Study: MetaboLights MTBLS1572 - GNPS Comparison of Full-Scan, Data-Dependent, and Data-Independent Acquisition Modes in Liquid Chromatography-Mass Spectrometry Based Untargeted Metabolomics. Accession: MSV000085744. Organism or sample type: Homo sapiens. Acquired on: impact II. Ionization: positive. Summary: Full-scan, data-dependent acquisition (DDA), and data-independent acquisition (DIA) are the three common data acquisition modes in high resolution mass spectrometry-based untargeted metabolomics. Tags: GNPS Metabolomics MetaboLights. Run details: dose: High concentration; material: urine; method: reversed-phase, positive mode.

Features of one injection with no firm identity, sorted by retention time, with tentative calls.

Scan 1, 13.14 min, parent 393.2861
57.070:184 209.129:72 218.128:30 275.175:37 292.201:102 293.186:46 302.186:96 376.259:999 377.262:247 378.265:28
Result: [M+NH4]+ of C21H33N3O3; best candidate, uncertain: CC(C)(C)C(=O)Nc1cc(NC(=O)C(C)(C)C)cc(NC(=O)C(C)(C)C)c1. Class: Benzene and substituted derivatives. Estimated probability 0.66.
Fragment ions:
- 376.259 = C21H34N3O3+
- 293.186 = C16H25N2O3+
- 292.201 = C16H26N3O2+
- 209.129 = C11H17N2O2+
- 57.070 = C4H9+
Structure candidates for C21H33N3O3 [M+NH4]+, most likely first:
- CC(C)(C)C(=O)Nc1cc(NC(=O)C(C)(C)C)cc(NC(=O)C(C)(C)C)c1: 0.66
- N-[3,5-bis(2-methylbutanoylamino)phenyl]-2-methylbutanamide, CCC(C)C(=O)Nc1cc(NC(=O)C(C)CC)cc(NC(=O)C(C)CC)c1: 0.05
- other: 0.29

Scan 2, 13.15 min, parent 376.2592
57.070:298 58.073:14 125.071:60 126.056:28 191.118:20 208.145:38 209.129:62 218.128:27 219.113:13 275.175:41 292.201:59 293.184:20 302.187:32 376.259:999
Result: Likely CC(C)(C)C(=O)Nc1cc(NC(=O)C(C)(C)C)cc(NC(=O)C(C)(C)C)c1 (C21H33N3O3, [M+H]+). Class: Benzene and substituted derivatives. Estimated probability 0.74.
Fragment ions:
- 376.259 = precursor
- 302.187 = C17H24N3O2+
- 293.184 = C16H25N2O3+
- 292.201 = C16H26N3O2+
- 275.175 = C16H23N2O2+
- 219.113 = C12H15N2O2+
- 218.128 = C12H16N3O+
- 209.129 = C11H17N2O2+
- 208.145 = C11H18N3O+
- 191.118 = C11H15N2O+
- 126.056 = C6H8NO2+
- 125.071 = C6H9N2O+
- 57.070 = C4H9+
Structure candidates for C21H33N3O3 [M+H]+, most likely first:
- CC(C)(C)C(=O)Nc1cc(NC(=O)C(C)(C)C)cc(NC(=O)C(C)(C)C)c1: 0.74
- other: 0.26

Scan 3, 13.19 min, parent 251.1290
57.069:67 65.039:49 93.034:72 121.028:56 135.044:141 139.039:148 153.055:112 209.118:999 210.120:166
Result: Likely formula C14H18O4 ([M+H]+, ion C14H19O4+). Estimated probability 0.78.
Fragment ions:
- 209.118 = C12H17O3+
- 153.055 = C8H9O3+
- 139.039 = C7H7O3+
- 135.044 = C8H7O2+
- 121.028 = C7H5O2+
- 93.034 = C6H5O+
- 65.039 = C5H5+
- 57.069 = C4H9+

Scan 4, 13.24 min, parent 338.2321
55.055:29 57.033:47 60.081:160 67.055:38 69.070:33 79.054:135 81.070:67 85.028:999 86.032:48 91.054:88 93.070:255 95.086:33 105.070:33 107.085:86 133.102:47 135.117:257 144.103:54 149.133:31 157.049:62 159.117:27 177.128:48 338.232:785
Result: Likely formula C19H31NO4 ([M+H]+, ion C19H32NO4+). Estimated probability 0.79.
Fragment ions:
- 338.232 = precursor
- 177.128 = C12H17O+
- 157.049 = C7H9O4+
- 144.103 = C7H14NO2+
- 135.117 = C10H15+
- 133.102 = C10H13+
- 107.085 = C8H11+
- 93.070 = C7H9+
- 91.054 = C7H7+
- 85.028 = C4H5O2+
- 81.070 = C6H9+
- 79.054 = C6H7+
- 60.081 = C3H10N+
- 57.033 = C3H5O+

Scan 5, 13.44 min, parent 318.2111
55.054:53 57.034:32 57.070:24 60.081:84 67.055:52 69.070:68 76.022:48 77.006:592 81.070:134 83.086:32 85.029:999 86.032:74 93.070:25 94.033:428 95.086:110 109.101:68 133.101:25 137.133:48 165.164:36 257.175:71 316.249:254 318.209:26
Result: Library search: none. Tentative formulas, best first: C16H32NO3S+ (score 0.86, explains 85%). The first would be C16H31NO3S as [M+H]+. If C16H32NO3S+: assigned ions: 137.133 C10H17+, 109.101 C8H13+, 95.086 C7H11+, 94.033 C2H8NOS+, 85.029 C4H5O2+, 81.070 C6H9+, 77.006 C2H5OS+, 76.022 C2H6NS+, 69.070 C5H9+, 67.055 C5H7+, 60.081 C3H10N+, 55.054 C4H7+.

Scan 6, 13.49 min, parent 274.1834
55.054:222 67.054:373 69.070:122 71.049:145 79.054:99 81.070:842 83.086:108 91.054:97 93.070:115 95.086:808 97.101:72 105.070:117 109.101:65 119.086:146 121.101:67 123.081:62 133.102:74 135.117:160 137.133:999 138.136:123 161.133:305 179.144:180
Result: Tentative composition C14H28NO2S+. Estimated probability 0.71.
Fragment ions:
- 179.144 = C12H19O+
- 161.133 = C12H17+
- 137.133 = C10H17+
- 135.117 = C10H15+
- 133.102 = C10H13+
- 123.081 = C8H11O+
- 121.101 = C9H13+
- 119.086 = C9H11+
- 109.101 = C8H13+
- 105.070 = C8H9+
- 97.101 = C7H13+
- 95.086 = C7H11+
- 93.070 = C7H9+
- 91.054 = C7H7+
- 83.086 = C6H11+
- 81.070 = C6H9+
- 79.054 = C6H7+
- 71.049 = C4H7O+
- 69.070 = C5H9+
- 67.054 = C5H7+
- 55.054 = C4H7+

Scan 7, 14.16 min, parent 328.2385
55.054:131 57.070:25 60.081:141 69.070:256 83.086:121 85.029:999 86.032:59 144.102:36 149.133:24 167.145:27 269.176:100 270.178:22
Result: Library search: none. Tentative formulas, best first: C20H30N3O+ (score 0.44, explains 85%). By mass alone: 83.086 C6H11+, 69.070 C5H9+, 60.081 C3H10N+, 55.054 C4H7+.

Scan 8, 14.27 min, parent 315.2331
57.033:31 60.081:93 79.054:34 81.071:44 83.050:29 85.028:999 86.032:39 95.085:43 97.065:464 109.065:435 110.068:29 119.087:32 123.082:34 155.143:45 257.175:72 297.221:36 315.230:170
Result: [M+H]+ of C21H30O2; best candidate, uncertain: progesterone, CC(=O)C1CCC2C3CCC4=CC(=O)CCC4(C)C3CCC12C. Class: Steroids and steroid derivatives. Estimated probability 0.51.
Fragment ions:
- 315.230 = precursor
- 155.143 = C10H19O+
- 109.065 = C7H9O+
- 97.065 = C6H9O+
- 95.085 = C7H11+
- 85.028 = C4H5O2+
- 81.071 = C6H9+
Structure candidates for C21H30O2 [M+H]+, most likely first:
- progesterone, CC(=O)C1CCC2C3CCC4=CC(=O)CCC4(C)C3CCC12C: 0.51
- Vinyltestosterone, C=CC1(O)CCC2C3CCC4=CC(=O)CCC4(C)C3CCC21C: 0.07
- CC=C1C(O)CC2C3CCC4=CC(=O)CCC4(C)C3CCC12C: 0.06
- CC1OC12CCC1C3CCC4=CC(=O)CCC4(C)C3CCC12C: 0.04
- other: 0.32

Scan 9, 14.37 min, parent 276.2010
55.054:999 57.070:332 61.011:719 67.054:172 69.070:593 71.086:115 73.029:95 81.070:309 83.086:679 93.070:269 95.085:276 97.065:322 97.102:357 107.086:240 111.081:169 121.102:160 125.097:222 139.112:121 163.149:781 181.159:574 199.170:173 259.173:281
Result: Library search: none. Tentative formulas, best first: C14H30NO2S+ (score 0.69, explains 100%). The first would be C14H29NO2S as [M+H]+. If C14H30NO2S+: fragments: 259.173 C14H27O2S+, 199.170 C12H23O2+, 181.159 C12H21O+, 163.149 C12H19+, 139.112 C9H15O+, 125.097 C8H13O+, 121.102 C9H13+, 111.081 C7H11O+, 107.086 C8H11+, 97.102 C7H13+, 97.065 C6H9O+, 95.085 C7H11+, 93.070 C7H9+, 83.086 C6H11+, 81.070 C6H9+, 73.029 C3H5O2+, 71.086 C5H11+, 69.070 C5H9+, 67.054 C5H7+, 61.011 C2H5S+, 57.070 C4H9+, 55.054 C4H7+. Losses from the precursor: NH3 to 259.173.

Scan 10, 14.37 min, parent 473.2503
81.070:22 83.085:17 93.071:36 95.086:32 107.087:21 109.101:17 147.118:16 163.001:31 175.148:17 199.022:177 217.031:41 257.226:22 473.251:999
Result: Tentative composition C25H38NaO7+. This scan alone may not settle the call. Estimated probability 0.72.
Fragment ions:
- 473.251 = precursor
- 175.148 = C13H19+
- 147.118 = C11H15+
- 109.101 = C8H13+
- 107.087 = C8H11+
- 95.086 = C7H11+
- 93.071 = C7H9+
- 83.085 = C6H11+
- 81.070 = C6H9+
Structure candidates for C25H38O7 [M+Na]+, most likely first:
- CC12C=CCC1C1CCC3CC(OC4OC(C(=O)O)C(O)C(O)C4O)CCC3(C)C1CC2: 0.32
- other: 0.68

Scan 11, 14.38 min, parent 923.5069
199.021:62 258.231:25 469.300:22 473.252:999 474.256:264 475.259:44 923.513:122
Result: Tentative composition C50H76NaO14+. Estimated probability 0.66.
Fragment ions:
- 923.513 = precursor
- 199.021 = C6H8NaO6+

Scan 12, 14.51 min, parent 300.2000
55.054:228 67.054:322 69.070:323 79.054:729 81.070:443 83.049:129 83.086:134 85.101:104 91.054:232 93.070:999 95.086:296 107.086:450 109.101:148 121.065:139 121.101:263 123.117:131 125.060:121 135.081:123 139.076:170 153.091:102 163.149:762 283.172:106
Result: Tentative composition C19H26NO2+. Estimated probability 0.59.
Fragment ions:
- 283.172 = C19H23O2+
- 163.149 = C12H19+
- 153.091 = C9H13O2+
- 139.076 = C8H11O2+
- 135.081 = C9H11O+
- 125.060 = C7H9O2+
- 123.117 = C9H15+
- 121.101 = C9H13+
- 121.065 = C8H9O+
- 109.101 = C8H13+
- 107.086 = C8H11+
- 95.086 = C7H11+
- 93.070 = C7H9+
- 91.054 = C7H7+
- 85.101 = C6H13+
- 83.086 = C6H11+
- 83.049 = C5H7O+
- 81.070 = C6H9+
- 79.054 = C6H7+
- 69.070 = C5H9+
- 67.054 = C5H7+
- 55.054 = C4H7+

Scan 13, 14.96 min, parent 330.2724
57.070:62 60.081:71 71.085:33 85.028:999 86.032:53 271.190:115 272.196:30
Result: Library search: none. No confident formula. By mass alone: 60.081 C3H10N+, 57.070 C4H9+.

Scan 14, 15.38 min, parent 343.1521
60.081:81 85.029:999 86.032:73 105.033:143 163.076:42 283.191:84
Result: Tentative composition C20H23O5+. Estimated probability 0.51.
Fragment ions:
- 163.076 = C10H11O2+
- 105.033 = C7H5O+
- 85.029 = C4H5O2+
Structure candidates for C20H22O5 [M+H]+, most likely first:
- Di(propylene glycol) dibenzoate, CC(COCC(C)OC(=O)c1ccccc1)OC(=O)c1ccccc1: 0.24
- 2-(2-benzoyloxypropoxy)propyl benzoate, CC(COC(=O)c1ccccc1)OCC(C)OC(=O)c1ccccc1: 0.09
- 1-(1-benzoyloxypropoxy)propyl benzoate, CCC(OC(=O)c1ccccc1)OC(CC)OC(=O)c1ccccc1: 0.04
- 3-(3-benzoyloxypropoxy)propyl benzoate, O=C(OCCCOCCCOC(=O)c1ccccc1)c1ccccc1: 0.03
- other: 0.60

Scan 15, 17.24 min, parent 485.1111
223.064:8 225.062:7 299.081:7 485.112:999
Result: Tentative composition C23H21F3N2NaO3S+. This ion alone may not settle the call. Estimated probability 0.76.

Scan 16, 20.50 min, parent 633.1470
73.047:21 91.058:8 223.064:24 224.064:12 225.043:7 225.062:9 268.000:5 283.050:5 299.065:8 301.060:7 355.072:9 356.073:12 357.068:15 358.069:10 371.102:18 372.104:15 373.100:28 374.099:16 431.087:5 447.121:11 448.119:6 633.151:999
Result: Likely siloxane background ion. This scan alone may not settle the call. Estimated probability 0.93.

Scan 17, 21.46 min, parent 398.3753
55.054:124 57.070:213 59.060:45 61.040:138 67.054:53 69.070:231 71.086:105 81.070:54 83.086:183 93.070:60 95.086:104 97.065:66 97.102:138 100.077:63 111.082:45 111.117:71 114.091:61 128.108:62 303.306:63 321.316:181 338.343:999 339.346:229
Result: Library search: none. Tentative formulas, best first: C23H48N3O2+ (score 0.19, explains 93%). By mass alone: 111.117 C8H15+, 97.102 C7H13+, 95.086 C7H11+, 83.086 C6H11+, 71.086 C5H11+, 69.070 C5H9+, 57.070 C4H9+, 55.054 C4H7+.

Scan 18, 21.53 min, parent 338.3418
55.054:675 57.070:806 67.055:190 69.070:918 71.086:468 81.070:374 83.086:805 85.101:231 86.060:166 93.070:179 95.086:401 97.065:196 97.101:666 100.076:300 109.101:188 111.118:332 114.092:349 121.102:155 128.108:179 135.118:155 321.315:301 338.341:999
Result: Likely formula C22H43NO ([M+H]+, ion C22H44NO+). Estimated probability 0.76.
Fragment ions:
- 338.341 = precursor
- 321.315 = C22H41O+
- 135.118 = C10H15+
- 128.108 = C7H14NO+
- 121.102 = C9H13+
- 114.092 = C6H12NO+
- 111.118 = C8H15+
- 109.101 = C8H13+
- 100.076 = C5H10NO+
- 97.101 = C7H13+
- 97.065 = C6H9O+
- 95.086 = C7H11+
- 93.070 = C7H9+
- 86.060 = C4H8NO+
- 85.101 = C6H13+
- 83.086 = C6H11+
- 81.070 = C6H9+
- 71.086 = C5H11+
- 69.070 = C5H9+
- 67.055 = C5H7+
- 57.070 = C4H9+
- 55.054 = C4H7+

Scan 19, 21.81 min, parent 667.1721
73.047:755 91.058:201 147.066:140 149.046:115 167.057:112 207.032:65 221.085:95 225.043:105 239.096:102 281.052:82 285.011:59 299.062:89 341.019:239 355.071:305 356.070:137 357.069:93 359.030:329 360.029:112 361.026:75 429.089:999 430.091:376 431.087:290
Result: Likely siloxane background ion. Estimated probability 0.95.

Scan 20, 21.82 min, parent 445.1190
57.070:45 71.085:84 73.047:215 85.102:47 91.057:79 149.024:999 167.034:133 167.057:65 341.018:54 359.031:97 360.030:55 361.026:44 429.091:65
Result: Likely metal adduct ion. Estimated probability 0.52.

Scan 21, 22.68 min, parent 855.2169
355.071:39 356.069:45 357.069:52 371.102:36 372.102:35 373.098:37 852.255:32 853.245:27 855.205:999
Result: Likely siloxane background ion. Estimated probability 0.95.

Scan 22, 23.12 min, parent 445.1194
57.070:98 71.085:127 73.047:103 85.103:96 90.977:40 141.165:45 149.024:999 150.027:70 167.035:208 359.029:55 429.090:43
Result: Likely metal adduct ion. Estimated probability 0.52.
